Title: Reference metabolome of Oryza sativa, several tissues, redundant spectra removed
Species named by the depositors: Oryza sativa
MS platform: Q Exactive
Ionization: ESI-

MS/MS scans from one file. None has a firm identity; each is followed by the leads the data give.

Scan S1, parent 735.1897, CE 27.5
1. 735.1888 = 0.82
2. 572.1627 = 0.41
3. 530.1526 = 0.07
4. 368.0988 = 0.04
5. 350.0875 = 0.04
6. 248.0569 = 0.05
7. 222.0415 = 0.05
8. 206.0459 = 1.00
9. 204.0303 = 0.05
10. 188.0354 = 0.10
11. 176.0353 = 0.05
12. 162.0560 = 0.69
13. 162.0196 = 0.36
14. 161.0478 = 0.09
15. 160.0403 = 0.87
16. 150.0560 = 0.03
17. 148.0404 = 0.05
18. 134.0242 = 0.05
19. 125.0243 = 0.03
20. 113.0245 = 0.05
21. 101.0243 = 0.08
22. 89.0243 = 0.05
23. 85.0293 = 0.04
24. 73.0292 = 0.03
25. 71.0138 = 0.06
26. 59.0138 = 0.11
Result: Low-mass fragments fit 113.0245 C5H5O3-, 101.0243 C4H5O3-, 71.0138 C3H3O2-, 59.0138 C2H3O2-. Formula candidates: C32H35N2O18- (score 0.09, explains 100%). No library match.

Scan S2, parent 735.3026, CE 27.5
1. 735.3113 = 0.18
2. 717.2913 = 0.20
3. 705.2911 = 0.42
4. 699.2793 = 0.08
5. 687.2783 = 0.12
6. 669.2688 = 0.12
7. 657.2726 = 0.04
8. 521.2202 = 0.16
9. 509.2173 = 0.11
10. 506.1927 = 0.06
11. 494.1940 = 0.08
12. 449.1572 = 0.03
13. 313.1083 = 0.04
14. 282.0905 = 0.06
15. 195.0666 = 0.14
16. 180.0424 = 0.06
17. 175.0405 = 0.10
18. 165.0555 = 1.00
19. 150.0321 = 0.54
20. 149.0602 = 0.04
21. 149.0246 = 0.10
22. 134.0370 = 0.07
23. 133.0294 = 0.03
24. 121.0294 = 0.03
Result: Neutral losses: H2O to 717.2913, CH2O to 705.2911. No formula scored well. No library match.

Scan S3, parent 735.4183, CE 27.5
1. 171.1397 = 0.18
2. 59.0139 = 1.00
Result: Low-mass fragments fit 171.1397 C10H19O2-, 59.0139 C2H3O2-. No formula scored well. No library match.

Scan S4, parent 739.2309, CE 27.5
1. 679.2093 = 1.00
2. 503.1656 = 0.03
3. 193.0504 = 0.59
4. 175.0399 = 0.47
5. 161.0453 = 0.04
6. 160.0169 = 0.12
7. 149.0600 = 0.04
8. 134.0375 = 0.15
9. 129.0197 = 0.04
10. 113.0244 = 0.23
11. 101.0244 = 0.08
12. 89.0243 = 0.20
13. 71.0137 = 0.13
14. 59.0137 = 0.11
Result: Neutral losses: C2H4O2 to 679.2093. Assigned ions: 679.2093 C28H39O19-, 193.0504 C10H9O4-, 175.0399 C10H7O3-, 113.0244 C5H5O3-, 89.0243 C3H5O3-, 71.0137 C3H3O2-. Ion formula probably C30H43O21-. Estimated probability 0.79.

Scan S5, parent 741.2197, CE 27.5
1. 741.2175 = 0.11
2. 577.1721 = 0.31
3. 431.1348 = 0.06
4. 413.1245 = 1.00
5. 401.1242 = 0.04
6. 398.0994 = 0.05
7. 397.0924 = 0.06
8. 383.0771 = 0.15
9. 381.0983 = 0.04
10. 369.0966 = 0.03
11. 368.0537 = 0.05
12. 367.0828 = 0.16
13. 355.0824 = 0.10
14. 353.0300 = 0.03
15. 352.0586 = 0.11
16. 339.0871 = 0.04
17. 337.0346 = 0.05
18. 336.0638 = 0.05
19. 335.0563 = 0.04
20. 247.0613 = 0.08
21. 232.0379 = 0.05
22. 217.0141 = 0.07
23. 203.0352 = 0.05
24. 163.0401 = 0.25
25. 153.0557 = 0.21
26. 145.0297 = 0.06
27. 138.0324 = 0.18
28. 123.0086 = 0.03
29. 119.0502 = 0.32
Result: Low-mass fragments fit 153.0557 C8H9O3-. Formula candidates: C40H37O14- (score 0.30, explains 100%). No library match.

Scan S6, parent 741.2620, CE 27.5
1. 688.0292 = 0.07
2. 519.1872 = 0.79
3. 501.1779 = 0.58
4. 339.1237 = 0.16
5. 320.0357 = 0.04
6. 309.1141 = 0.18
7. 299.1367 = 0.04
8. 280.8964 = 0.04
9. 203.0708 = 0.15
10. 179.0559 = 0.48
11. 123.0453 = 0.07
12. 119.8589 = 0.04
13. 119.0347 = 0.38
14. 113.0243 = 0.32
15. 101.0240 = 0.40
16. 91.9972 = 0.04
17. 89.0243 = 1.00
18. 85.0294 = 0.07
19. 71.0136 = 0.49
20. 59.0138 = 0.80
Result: Ion C34H45O18-, likely [M+CH3COO]- of C32H42O16; structure open. Estimated probability 0.77.

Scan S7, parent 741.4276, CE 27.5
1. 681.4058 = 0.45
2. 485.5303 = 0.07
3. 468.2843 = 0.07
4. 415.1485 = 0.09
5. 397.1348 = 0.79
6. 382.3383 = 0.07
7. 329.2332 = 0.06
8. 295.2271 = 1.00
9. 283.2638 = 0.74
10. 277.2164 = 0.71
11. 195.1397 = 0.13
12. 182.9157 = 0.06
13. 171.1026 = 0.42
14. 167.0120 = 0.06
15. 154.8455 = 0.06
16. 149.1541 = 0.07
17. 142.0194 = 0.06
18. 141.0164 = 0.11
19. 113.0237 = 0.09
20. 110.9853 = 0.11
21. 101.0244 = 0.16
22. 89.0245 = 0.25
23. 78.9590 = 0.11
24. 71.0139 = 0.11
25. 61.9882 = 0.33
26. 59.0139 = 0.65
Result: Neutral losses: C2H4O2 to 681.4058. Low-mass fragments fit 171.1026 C9H15O3-, 101.0244 C4H5O3-, 89.0245 C3H5O3-, 71.0139 C3H3O2-, 59.0139 C2H3O2-. No formula scored well. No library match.

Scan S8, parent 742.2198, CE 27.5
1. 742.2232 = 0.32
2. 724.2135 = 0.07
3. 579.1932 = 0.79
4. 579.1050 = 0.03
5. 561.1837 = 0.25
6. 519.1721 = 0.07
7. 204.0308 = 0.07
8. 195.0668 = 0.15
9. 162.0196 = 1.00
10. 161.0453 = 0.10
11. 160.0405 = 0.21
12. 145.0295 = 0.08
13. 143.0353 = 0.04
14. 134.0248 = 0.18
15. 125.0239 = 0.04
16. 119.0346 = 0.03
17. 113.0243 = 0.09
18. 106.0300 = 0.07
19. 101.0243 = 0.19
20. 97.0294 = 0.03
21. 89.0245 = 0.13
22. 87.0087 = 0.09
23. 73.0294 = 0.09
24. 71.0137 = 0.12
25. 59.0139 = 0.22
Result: Formula candidates: C32H40NO19- (score 0.90, explains 97%). If right, neutral C32H41NO19, [M-H]-. Assuming C32H40NO19-: peaks explained: 579.1932 C24H35O16-, 561.1837 C24H33O15-, 160.0405 C9H6NO2-, 59.0139 C2H3O2-. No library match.

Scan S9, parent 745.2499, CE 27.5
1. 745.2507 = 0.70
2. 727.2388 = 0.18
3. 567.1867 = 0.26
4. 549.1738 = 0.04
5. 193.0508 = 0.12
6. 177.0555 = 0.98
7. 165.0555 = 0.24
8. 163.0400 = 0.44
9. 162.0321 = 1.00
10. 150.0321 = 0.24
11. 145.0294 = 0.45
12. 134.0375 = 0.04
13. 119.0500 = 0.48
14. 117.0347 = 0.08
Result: Neutral losses: H2O to 727.2388. Peaks explained: 567.1867 C30H31O11-, 177.0555 C10H9O3-, 165.0555 C9H9O3-, 163.0400 C9H7O3-, 145.0294 C9H5O2-, 119.0500 C8H7O-. Ion formula probably C40H41O14-. Estimated probability 0.80.

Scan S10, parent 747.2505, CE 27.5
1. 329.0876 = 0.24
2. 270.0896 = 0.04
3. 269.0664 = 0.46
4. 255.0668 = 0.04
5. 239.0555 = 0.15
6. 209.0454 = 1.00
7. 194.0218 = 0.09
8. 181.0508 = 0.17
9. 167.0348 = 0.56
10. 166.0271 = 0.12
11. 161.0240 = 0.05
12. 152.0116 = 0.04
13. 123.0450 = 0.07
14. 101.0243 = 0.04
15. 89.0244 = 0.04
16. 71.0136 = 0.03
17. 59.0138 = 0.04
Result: Fragments: 329.0876 C14H17O9-, 269.0664 C12H13O7-, 239.0555 C11H11O6-, 209.0454 C10H9O5-, 181.0508 C9H9O4-, 167.0348 C8H7O4-. Ion C36H43O17-, likely [M-H]- of C36H44O17; structure open. Estimated probability 0.78.

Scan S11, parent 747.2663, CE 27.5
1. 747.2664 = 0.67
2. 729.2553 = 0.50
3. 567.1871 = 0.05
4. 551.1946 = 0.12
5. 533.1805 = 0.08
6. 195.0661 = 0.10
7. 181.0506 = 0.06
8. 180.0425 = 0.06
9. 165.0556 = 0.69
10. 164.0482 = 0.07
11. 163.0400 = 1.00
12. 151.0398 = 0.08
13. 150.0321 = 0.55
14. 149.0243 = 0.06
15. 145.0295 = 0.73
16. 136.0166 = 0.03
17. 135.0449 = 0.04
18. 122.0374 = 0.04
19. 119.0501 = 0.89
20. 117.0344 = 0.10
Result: Neutral losses: H2O to 729.2553. Formula candidates: C40H43O14- (score 0.68, explains 100%); C28H47N2O21- (score 0.27, explains 97%). If right, neutral C40H44O14, [M-H]-. Assuming C40H43O14-: peaks explained: 163.0400 C9H7O3-, 145.0295 C9H5O2-, 119.0501 C8H7O-. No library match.

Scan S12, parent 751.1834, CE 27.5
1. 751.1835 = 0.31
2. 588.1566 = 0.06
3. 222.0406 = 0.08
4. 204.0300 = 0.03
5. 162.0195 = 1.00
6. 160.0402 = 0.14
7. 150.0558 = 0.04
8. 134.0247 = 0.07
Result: Formula candidates: C32H35N2O19- (score 0.18, explains 100%). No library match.

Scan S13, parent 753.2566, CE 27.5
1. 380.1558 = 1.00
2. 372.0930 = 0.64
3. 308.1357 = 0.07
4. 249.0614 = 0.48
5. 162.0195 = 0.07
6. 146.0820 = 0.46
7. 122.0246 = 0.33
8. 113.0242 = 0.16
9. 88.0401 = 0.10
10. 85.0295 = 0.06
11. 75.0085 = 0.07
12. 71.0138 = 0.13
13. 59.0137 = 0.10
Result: Low-mass fragments fit 146.0820 C6H12NO3-, 113.0242 C5H5O3-, 88.0401 C3H6NO2-, 85.0295 C4H5O2-, 75.0085 C2H3O3-, 71.0138 C3H3O2-, 59.0137 C2H3O2-. Formula candidates: C30H45N2O20- (score 0.37, explains 97%). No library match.

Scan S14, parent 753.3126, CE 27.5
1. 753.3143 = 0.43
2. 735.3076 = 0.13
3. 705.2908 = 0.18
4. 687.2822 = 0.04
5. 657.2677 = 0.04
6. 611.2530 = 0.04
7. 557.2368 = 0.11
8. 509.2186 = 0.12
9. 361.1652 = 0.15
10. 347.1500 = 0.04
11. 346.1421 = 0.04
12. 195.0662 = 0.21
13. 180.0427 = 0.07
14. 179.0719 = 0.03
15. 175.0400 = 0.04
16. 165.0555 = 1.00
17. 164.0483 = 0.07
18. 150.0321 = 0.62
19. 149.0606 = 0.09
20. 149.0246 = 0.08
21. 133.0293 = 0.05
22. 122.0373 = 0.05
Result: Fragment formulas: 705.2908 C39H45O12-, 361.1652 C20H25O6-, 195.0662 C10H11O4-, 165.0555 C9H9O3-. [M-H]- of C40H50O14; a weak lead is COc1cc(C(O)C(CO)Oc2ccc(CC(CO)C(CO)Cc3ccc(OC(CO)C(O)c4ccc(O)c(OC)c4)c(OC)c3)cc2OC)ccc1O or something close to it. Class: Dibenzylbutane lignans. Estimated probability 0.51.
Possible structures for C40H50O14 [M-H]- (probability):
COc1cc(C(O)C(CO)Oc2ccc(CC(CO)C(CO)Cc3ccc(OC(CO)C(O)c4ccc(O)c(OC)c4)c(OC)c3)cc2OC)ccc1O 29%
COc1cc(CC(CO)C(CO)Cc2ccc(OC(CO)C(O)c3ccc(OC(CO)C(O)c4ccc(O)c(OC)c4)c(OC)c3)c(OC)c2)ccc1O (in silico) 5%
other 66%

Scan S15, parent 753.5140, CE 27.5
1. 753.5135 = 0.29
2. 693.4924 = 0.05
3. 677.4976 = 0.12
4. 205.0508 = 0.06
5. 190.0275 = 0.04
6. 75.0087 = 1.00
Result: Formula candidates: C42H73O11- (score 0.81, explains 81%). If right, neutral C42H74O11, [M-H]-. Assuming C42H73O11-: fragments: 677.4976 C40H69O8-, 205.0508 C11H9O4-, 75.0087 C2H3O3-. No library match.

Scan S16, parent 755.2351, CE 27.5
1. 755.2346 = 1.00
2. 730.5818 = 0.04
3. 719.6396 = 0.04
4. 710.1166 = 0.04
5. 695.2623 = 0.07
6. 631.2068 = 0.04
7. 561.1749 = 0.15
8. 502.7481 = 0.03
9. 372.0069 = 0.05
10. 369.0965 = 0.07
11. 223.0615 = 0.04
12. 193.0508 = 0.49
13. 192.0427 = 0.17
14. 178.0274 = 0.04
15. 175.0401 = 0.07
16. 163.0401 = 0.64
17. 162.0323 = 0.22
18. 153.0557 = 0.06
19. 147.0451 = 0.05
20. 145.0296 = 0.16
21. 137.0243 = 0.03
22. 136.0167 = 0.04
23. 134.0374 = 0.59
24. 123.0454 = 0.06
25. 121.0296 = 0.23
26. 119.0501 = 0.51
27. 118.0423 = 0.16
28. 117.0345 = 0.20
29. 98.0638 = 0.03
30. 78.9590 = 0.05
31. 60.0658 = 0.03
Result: Ion formula probably C41H39O14-. Estimated probability 0.86.
